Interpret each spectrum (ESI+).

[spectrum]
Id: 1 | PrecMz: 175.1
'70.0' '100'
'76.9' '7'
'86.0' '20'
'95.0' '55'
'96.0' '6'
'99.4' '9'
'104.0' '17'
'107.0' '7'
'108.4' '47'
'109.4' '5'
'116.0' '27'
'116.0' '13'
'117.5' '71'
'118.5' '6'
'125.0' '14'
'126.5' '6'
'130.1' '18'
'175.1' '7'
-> Likely inorganic or metal-containing ion. This scan alone may not settle the call. Retention 0.3 min.

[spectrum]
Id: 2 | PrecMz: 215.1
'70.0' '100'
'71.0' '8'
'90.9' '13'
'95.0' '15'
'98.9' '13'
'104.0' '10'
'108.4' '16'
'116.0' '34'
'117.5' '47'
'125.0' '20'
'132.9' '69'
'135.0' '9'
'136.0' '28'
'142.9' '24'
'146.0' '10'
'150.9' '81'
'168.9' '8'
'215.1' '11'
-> Likely inorganic or metal-containing ion. This scan alone may not settle the call. Retention 0.4 min.

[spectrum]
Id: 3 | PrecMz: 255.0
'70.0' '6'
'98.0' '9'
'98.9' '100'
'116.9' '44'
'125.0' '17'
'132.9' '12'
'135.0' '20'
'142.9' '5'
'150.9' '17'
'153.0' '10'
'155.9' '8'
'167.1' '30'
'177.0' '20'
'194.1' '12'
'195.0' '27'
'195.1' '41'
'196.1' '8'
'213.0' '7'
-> Likely inorganic or metal-containing ion. This scan alone may not settle the call. Retention 0.4 min.

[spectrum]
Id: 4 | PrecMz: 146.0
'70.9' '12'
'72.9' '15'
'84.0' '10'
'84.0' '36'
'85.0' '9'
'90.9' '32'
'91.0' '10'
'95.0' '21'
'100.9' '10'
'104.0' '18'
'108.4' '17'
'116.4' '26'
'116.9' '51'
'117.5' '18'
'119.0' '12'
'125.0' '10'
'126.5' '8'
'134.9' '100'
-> Likely inorganic or metal-containing ion. This scan alone may not settle the call. Retention 0.3 min.

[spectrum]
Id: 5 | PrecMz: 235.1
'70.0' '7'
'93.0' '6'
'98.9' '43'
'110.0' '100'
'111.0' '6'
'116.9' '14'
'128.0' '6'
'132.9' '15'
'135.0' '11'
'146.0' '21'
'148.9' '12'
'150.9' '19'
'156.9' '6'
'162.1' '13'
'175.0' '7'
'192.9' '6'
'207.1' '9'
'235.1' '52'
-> Ion formula probably C11H16NaO4+. This spectrum alone may not be enough to confirm it. Retention 0.3 min.

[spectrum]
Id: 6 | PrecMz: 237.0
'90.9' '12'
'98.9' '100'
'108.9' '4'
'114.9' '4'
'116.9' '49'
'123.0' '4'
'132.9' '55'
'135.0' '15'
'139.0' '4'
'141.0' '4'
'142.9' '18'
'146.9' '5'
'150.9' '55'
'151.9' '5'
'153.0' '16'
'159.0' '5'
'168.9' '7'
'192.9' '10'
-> Likely inorganic or metal-containing ion. This scan alone may not settle the call. Retention 0.2 min.

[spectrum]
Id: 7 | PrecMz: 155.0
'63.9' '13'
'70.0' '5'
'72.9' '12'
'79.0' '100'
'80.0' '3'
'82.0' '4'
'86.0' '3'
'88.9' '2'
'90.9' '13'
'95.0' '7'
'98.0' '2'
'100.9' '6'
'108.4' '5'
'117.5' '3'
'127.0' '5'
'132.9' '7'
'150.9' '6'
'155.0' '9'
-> Likely inorganic or metal-containing ion. This scan alone may not settle the call. Retention 0.4 min.

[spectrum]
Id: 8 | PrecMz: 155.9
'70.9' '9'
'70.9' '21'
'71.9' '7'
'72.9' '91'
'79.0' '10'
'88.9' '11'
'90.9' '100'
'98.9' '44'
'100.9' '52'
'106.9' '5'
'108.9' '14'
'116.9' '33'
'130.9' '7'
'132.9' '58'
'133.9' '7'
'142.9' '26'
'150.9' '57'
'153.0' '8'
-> Likely inorganic or metal-containing ion. This scan alone may not settle the call. Retention 0.1 min.

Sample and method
Source: Bacteroides vulgatus
Mass spectrometer: impact HD
Sample metadata: setting: anaerobic; time: 48 h; medium: diluted BHI; treatment: chemical mixture; extract: 50% methanol-water; strain: ATCC 8482
Title: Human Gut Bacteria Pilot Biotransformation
